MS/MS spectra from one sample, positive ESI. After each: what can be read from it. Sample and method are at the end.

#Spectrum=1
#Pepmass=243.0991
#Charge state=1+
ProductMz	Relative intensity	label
243.1003	51	precursor
226.1434	6
199.0729	12	C6H16O5P+ (C2H4O lost)
198.1489	3
197.1284	2
187.0366	5	C4H12O6P+ from *OCCOP(=O)(O)OCCO
181.0494	2
169.0260	3
155.0700	4
143.0103	61	C2H8O5P+
139.9821	4
126.0219	4
124.9998	20	C2H6O4P+
123.0801	2
114.0913	7
102.0995	2
101.0961	66	C6H13O+ from *CCOCCCC
99.0444	2
98.9841	65	H4O4P+
95.0493	2
91.0541	2
89.0597	3
86.0964	2
83.0855	39	C6H11+
59.0494	9	C3H7O+
58.0735	3
57.0702	100	C4H9+ from *CCCC
55.0545	49	C4H7+
//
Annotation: Likely 2-butoxyethyl 2-hydroxyethyl hydrogen phosphate, CCCCOCCOP(=O)(O)OCCO (C8H19O6P, [M+H]+). (p = 0.71). Elutes at 58 s.
Candidates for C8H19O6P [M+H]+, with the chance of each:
- 2-butoxyethyl 2-hydroxyethyl hydrogen phosphate, CCCCOCCOP(=O)(O)OCCO 0.71
- 2-(2-butoxyethoxy)ethyl dihydrogen phosphate, CCCCOCCOCCOP(=O)(O)O 0.05
- not listed 0.24

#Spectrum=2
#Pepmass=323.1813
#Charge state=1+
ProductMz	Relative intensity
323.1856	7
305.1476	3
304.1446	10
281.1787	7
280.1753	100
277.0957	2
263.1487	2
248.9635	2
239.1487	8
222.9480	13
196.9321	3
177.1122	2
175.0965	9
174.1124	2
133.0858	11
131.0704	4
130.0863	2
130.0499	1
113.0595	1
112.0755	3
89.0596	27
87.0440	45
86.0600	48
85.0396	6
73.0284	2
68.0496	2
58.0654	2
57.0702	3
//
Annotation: Precursor loses HNCO to 280.1753. Fragments with one fitting formula: 89.0596 C4H9O2+, 87.0440 C4H7O2+, 86.0600 C4H8NO+, 85.0396 C3H5N2O+. Ranked ion formulas (unconfirmed): C13H27N2O7+ 0.37. Elutes at 61 s.

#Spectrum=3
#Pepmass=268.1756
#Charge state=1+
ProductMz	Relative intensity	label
251.2000	17
245.0107	100
244.8853	27
227.1752	31
209.1157	24
191.1066	19
145.0497	30	C6H9O4+
136.0615	24
135.0804	16	C9H11O+
133.0860	46
125.0594	23	C7H9O2+
103.0390	58	C4H7O3+
101.0597	100	C5H9O2+
100.1122	16
99.0440	53	C5H7O2+
97.0649	18	C6H9O+
95.0856	26	C7H11+
95.0492	17	C6H7O+
93.0700	17	C7H9+
89.0597	77	C4H9O2+
87.0440	41	C4H7O2+
85.0649	17	C5H9O+
83.0490	23	C5H7O+
81.0698	25	C6H9+
74.0600	23
73.0283	37	C3H5O2+
69.0700	16	C5H9+
57.0702	29	C4H9+
//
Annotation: Ion formula probably C11H26NO6+. This scan alone may not settle the call. (p = 0.76). Elutes at 62 s.

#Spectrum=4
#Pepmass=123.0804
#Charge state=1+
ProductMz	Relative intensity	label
123.0804	100	precursor
112.0394	6
106.0364	5
105.0692	6	C8H9+ (H2O lost)
105.0335	25
104.0706	10
96.0889	3
96.0809	3
96.0524	4
96.0444	26
95.0855	46	C7H11+ (CO lost)
95.0491	88	C6H7O+ (C2H4 lost)
94.0651	3
93.0698	8	C7H9+ (CH2O lost)
88.0232	3
81.0699	28	C6H9+ (C2H2O lost)
81.0448	3
81.0336	3
80.0575	4
80.0495	13
79.0542	32	C6H7+ (C2H4O lost)
79.0178	6	C5H3O+ (C3H8 lost)
67.0543	31	C5H7+ (C3H4O lost)
57.0338	3
56.0498	6
55.0546	4	C4H7+ (C4H4O lost)
55.0180	4	C3H3O+ (C5H8 lost)
53.0390	4	C4H5+ (C4H6O lost)
//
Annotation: Ion C8H11O+, likely [M+H]+ of C8H10O; structure open. (p = 0.85). Elutes at 62 s.

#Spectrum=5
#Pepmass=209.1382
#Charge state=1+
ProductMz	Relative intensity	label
209.1360	9	precursor
191.1060	10
191.0695	19
191.0341	12
186.9649	11
185.9873	12
177.0544	36
167.9765	9
163.0751	12
151.0754	13
149.0961	13
149.0599	19
148.1121	11
139.0863	9
133.0858	34
123.0805	11	C8H11O+ (CH10O4 lost)
121.0646	16	C8H9O+ (CH12O4 lost)
109.0648	10	C7H9O+
103.0753	86	C5H11O2+
100.1120	29
99.0440	9	C5H7O2+
93.0699	10	C7H9+
91.0541	13	C7H7+
89.0596	100	C4H9O2+
87.0440	24	C4H7O2+
83.0855	9	C6H11+
59.0494	92	C3H7O+
55.0181	25	C3H3O+
//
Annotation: [M+H]+ of C9H20O5; a weak lead is COCCOCCOCCOCCO or something close to it. (p = 0.51). Elutes at 63 s.
Candidates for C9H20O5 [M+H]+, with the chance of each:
- COCCOCCOCCOCCO 0.42
- not listed 0.58

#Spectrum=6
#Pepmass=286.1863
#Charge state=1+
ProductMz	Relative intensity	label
261.0473	3
241.1537	4
241.0016	6
240.1522	15
239.1490	3
237.1331	10	C10H21O6+ (CH7NO lost)
222.9926	4
219.1226	25	C10H19O5+ (CH9NO2 lost)
217.0158	6
204.9851	20
202.9893	4
178.9694	7
176.9734	3
168.9636	23
135.0905	3
134.0892	6
133.0859	10
131.0702	16	C6H11O3+
116.0706	3
113.0596	39	C6H9O2+
91.0638	4
90.0630	8
89.0596	21	C4H9O2+
87.0440	100	C4H7O2+
70.0652	7	C4H8N+
69.0336	3
62.9820	3
59.0494	3
//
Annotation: Ion formula probably C11H28NO7+. This ion alone may not settle the call. (p = 0.53). Elutes at 64 s.

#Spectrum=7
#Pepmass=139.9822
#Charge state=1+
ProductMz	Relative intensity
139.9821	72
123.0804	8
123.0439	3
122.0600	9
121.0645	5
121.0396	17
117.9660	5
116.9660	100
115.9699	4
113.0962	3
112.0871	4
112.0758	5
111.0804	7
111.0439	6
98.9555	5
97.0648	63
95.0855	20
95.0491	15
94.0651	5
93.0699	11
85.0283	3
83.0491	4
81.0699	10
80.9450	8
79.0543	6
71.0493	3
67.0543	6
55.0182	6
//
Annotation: Not annotated. Elutes at 64 s.

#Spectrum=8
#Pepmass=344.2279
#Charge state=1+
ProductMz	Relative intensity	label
344.2262	4	precursor
327.1978	2
326.2159	5	C14H32NO7+ (H2O lost)
302.1570	4
298.1554	2
283.1747	13	C12H27O7+ from *OCCOCCOCCOCCOCCOCCO
281.1576	3
272.0054	4
263.1488	18	C12H23O6+ (C2H11NO2 lost)
259.1147	2
203.1084	3
193.0500	2
177.1119	5	C8H17O4+ from *CCOCCOCCOCCO
176.1001	3
175.0964	42	C8H15O4+
164.0784	3
163.0754	10	C10H11O2+
157.0863	4
133.0858	18
131.0702	9	C6H11O3+
115.0562	4
105.0335	8	C7H5O+
103.0390	3
89.0597	28	C4H9O2+ from *CCOCCO
88.0475	3
87.0440	100	C4H7O2+
73.0285	2
70.0651	3
//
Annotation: Likely heptaethylene glycol, OCCOCCOCCOCCOCCOCCOCCO (C14H30O8, [M+NH4]+). Class: Organooxygen compounds. (p = 0.82). Elutes at 65 s.
Candidates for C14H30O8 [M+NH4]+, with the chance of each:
- heptaethylene glycol, OCCOCCOCCOCCOCCOCCOCCO 0.82
- not listed 0.18

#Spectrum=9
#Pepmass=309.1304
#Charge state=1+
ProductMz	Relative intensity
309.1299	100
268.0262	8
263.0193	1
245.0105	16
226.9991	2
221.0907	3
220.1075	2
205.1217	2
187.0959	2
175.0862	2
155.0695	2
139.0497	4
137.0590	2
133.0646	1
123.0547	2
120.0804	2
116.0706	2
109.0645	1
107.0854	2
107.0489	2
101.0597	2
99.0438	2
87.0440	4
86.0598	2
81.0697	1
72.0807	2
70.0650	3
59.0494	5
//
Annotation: Fragments with one fitting formula: 139.0497 C6H7N2O2+, 120.0804 C8H10N+, 116.0706 C5H10NO2+, 109.0645 C7H9O+, 107.0854 C8H11+, 107.0489 C7H7O+, 101.0597 C5H9O2+, 99.0438 C5H7O2+, 87.0440 C4H7O2+, 86.0598 C4H8NO+, 81.0697 C6H9+, 72.0807 C4H10N+, 70.0650 C4H8N+, 59.0494 C3H7O+. Elutes at 66 s.

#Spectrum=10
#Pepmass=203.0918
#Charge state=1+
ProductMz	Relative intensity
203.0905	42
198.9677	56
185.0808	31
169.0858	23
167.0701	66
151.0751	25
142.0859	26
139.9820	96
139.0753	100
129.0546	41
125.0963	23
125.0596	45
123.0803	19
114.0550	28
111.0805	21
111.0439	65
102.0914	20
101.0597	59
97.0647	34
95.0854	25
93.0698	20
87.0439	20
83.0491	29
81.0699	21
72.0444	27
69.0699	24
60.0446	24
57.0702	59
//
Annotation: Precursor loses H2O to 185.0808, 2 H2O to 167.0701, CH2O2 + H2O to 139.0753. Fragments with one fitting formula: 142.0859 C7H12NO2+, 139.0753 C8H11O2+, 129.0546 C6H9O3+, 125.0963 C8H13O+, 125.0596 C7H9O2+, 123.0803 C8H11O+, 111.0805 C7H11O+, 111.0439 C6H7O2+, 101.0597 C5H9O2+, 97.0647 C6H9O+, 95.0854 C7H11+, 93.0698 C7H9+, 87.0439 C4H7O2+, 83.0491 C5H7O+, 81.0699 C6H9+, 72.0444 C3H6NO+, 69.0699 C5H9+, 60.0446 C2H6NO+, 57.0702 C4H9+. Elutes at 66 s.

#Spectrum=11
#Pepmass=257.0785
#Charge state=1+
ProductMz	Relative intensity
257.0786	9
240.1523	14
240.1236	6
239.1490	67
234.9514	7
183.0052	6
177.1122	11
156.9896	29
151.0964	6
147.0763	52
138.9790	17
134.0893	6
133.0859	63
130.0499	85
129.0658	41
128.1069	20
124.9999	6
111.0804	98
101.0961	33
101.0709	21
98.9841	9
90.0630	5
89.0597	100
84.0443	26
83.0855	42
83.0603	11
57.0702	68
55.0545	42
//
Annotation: Precursor loses HPO3 to 177.1122. Fragments with one fitting formula: 151.0964 C6H15O4+, 147.0763 C5H11N2O3+, 130.0499 C5H8NO3+, 129.0658 C5H9N2O2+, 128.1069 C7H14NO+, 111.0804 C7H11O+, 101.0961 C6H13O+, 101.0709 C4H9N2O+, 89.0597 C4H9O2+, 84.0443 C4H6NO+, 83.0855 C6H11+, 83.0603 C4H7N2+, 57.0702 C4H9+, 55.0545 C4H7+. Elutes at 67 s.

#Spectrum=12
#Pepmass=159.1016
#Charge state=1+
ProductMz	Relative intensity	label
159.1009	11	precursor
146.9613	13
141.0909	86	C8H13O2+ (H2O lost)
141.0545	11
139.0515	11
131.9742	25
128.9507	12
123.0804	32	C8H11O+ (2 H2O lost)
117.9594	12
114.0914	8
114.0550	16
113.9637	35
113.0959	12	C7H13O+ (CH2O2 lost)
113.0597	27	C6H9O2+ (C2H6O lost)
99.0805	17	C6H11O+ (C2H4O2 lost)
99.0440	19	C5H7O2+ (C3H8O lost)
97.0648	85	C6H9O+ (C2H6O2 lost)
96.0889	8
95.0855	87	C7H11+ (CH2O2 + H2O lost)
95.0492	8	C6H7O+ (C2H8O2 lost)
90.9476	9
88.0757	100
85.0284	10	C4H5O2+ (C4H10O lost)
81.0699	29	C6H9+ (C2H6O3 lost)
72.0444	9
71.0492	17	C4H7O+ (C4H8O2 lost)
70.0652	8
55.9347	13
//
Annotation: Ion C8H15O3+, likely [M+H]+ of C8H14O3; structure open. (p = 0.98). Elutes at 67 s.

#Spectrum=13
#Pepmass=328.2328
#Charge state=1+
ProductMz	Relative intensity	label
328.2328	11	precursor
284.1783	6
283.1749	100	C12H27O7+ (C2H7N lost)
239.1487	4	C10H23O6+ (C4H11NO lost)
221.1379	1
195.1229	5	C8H19O5+
177.1120	22	C8H17O4+
151.0966	1
134.0892	2
133.0859	62
107.0704	2
103.0388	2
90.0629	2
89.0596	81	C4H9O2+
87.0440	2
//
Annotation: [M+NH4]+ of C14H30O7; best candidate, uncertain: CCOCCOCCOCCOCCOCCOCCO. (p = 0.63). Elutes at 68 s.
Candidates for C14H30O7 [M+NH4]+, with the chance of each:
- CCOCCOCCOCCOCCOCCOCCO 0.63
- not listed 0.37

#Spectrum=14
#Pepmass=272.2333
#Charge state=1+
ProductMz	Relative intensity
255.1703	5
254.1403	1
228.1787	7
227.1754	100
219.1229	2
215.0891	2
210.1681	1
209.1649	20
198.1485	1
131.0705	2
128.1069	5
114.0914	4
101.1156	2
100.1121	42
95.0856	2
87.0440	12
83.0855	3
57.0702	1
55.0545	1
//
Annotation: Precursor loses C2H7N to 227.1754. Ranked ion formulas (unconfirmed): C14H30N3O2+ 0.76. If right, neutral C14H29N3O2, [M+H]+. Under C14H30N3O2+: assigned ions: 227.1754 C12H23N2O2+, 209.1649 C12H21N2O+, 128.1069 C7H14NO+, 100.1121 C6H14N+, 87.0440 C4H7O2+. Elutes at 70 s.

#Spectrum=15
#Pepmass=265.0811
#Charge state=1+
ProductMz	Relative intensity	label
265.0810	100	precursor
247.0724	1
242.9937	1
223.0941	1
221.0552	2
216.9782	1
205.0856	1
203.0444	6	C6H13NaO4P+ (C2H6O2 lost)
198.9680	2
164.9922	12	C2H7NaO5P+
147.9847	1
147.0761	2
146.9817	57	C2H5NaO4P+
141.0884	4	C6H14NaO2+
136.0756	2
135.0805	1
130.0498	14
129.0655	2
123.0803	1
120.0807	4
103.0389	1
91.0542	2
89.0596	1
87.0440	2
86.0600	1
84.0443	2
83.0603	1
70.0653	1
//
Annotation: [M+Na]+ of C8H19O6P; a weak lead is 2-butoxyethyl 2-hydroxyethyl hydrogen phosphate, CCCCOCCOP(=O)(O)OCCO or something close to it. (p = 0.50). Elutes at 71 s.
Candidates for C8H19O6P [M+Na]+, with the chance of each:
- 2-butoxyethyl 2-hydroxyethyl hydrogen phosphate, CCCCOCCOP(=O)(O)OCCO 0.42
- not listed 0.58

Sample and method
Source given for the study: built environment
MS platform: Q Exactive
Method: C18 positive ESI Q Exactive Plus
Surface location: elevatorFloor
Material: linoleum surface swab
Extract: 50% ethanol
Setting: research building
Title: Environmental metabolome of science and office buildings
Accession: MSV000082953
